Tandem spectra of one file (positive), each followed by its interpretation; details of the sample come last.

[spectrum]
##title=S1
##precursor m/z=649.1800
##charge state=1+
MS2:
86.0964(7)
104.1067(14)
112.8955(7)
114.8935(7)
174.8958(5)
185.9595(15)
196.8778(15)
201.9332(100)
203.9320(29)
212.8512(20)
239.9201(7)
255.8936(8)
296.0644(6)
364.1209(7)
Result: Small ions: 104.1067 C5H14NO+, 86.0964 C5H12N+. No formula scored well. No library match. RT 15 s.

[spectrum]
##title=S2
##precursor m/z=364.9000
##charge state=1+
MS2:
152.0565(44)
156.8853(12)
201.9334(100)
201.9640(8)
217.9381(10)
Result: Reads as inorganic or metal-containing ion. (p = 0.80). RT 17 s.

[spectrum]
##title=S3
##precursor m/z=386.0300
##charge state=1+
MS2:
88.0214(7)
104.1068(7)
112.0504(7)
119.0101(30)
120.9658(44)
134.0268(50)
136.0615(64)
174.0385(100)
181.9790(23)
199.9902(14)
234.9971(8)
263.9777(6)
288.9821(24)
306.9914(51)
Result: Small ions: 136.0615 C5H6N5+, 112.0504 C4H6N3O+, 104.1068 C5H14NO+. No formula scored well. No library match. RT 19 s.

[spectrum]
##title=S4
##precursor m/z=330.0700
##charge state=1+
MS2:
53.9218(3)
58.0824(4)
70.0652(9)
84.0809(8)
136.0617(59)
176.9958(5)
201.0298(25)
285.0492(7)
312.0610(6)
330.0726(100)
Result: Precursor loses CH3NO to 285.0492. Small ions: 136.0617 C5H6N5+, 84.0809 C5H10N+, 70.0652 C4H8N+. No formula scored well. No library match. RT 19 s.

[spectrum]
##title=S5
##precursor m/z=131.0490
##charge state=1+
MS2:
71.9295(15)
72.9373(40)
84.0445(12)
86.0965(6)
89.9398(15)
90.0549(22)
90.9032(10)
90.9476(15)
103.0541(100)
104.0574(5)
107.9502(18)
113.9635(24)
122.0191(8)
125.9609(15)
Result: Ion formula C9H7O+; adduct and structure open. Much of the strong signal is not assigned to this ion. RT 29 s.

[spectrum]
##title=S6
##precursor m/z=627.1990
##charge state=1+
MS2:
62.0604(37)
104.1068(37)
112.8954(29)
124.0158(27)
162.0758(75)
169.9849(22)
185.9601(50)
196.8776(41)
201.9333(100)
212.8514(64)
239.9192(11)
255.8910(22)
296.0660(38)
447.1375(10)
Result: Precursor loses C6H12O6 to 447.1375. Small ions: 104.1068 C5H14NO+, 62.0604 C2H8NO+. No formula scored well. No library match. RT 15 s.

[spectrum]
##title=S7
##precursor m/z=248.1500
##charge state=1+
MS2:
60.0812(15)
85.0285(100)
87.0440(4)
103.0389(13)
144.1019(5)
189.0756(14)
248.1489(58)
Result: Likely the lipid CAR 4:0;O (C11H21NO5, [M+H]+). (p = 0.71). RT 18 s.
Annotated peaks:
  248.1489 = C11H22NO5+ precursor
  189.0756 = C8H13O5+ (loss of C3H9N)
  144.1019 = C7H14NO2+ (loss of C4H8O3)
  103.0389 = C4H7O3+ (loss of C7H15NO2)
  87.0440 = C4H7O2+ (loss of C7H15NO3)
  85.0285 = C4H5O2+ (loss of C7H17NO3)
  60.0812 = C3H10N+ (loss of C8H12O5)

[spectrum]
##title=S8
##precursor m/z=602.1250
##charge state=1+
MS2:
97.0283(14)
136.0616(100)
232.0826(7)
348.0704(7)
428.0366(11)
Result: Tentatively CCCOC1OC(COP(=O)(O)OP(=O)(O)OCC2OC(n3cnc4c(N)ncnc43)C(O)C2O)C(O)C1O or a related isomer (C18H29N5O14P2, [M+H]+). Class: Purine nucleotides. (p = 0.51). RT 24 s.
Annotated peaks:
  232.0826 = C10H10N5O2+
  136.0616 = C5H6N5+
  97.0283 = C5H5O2+
Structure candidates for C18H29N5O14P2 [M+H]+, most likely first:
  CC(C)OC1OC(COP(=O)(O)OP(=O)(O)OCC2OC(n3cnc4c(N)ncnc43)C(O)C2O)C(O)C1O: 0.13
  CCCOC1OC(COP(=O)(O)OP(=O)(O)OCC2OC(n3cnc4c(N)ncnc43)C(O)C2O)C(O)C1O: 0.04
  none of these: 0.83

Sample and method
Organism: Mus musculus
MS platform: Q Exactive
Preparation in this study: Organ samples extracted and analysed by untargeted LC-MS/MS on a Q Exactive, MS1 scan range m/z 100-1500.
This injection: sex: female
Project: ABX 3D Mouse Plates 22-28
Tags: 3DMouse
